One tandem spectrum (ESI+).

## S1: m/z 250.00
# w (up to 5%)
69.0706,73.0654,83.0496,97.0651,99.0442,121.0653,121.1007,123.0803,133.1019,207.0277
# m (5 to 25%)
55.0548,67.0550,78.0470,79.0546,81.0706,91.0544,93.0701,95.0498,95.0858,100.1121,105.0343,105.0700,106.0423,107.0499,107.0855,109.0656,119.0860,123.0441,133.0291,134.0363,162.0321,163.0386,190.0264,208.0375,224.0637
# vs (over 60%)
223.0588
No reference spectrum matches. No confident formula. Eluted at 7.0 min.

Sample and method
Study organism: Water
Method: in-house method, reversed-phase LC-HRMS
Material: river water passive sampler extract
Keywords: Network
Accession: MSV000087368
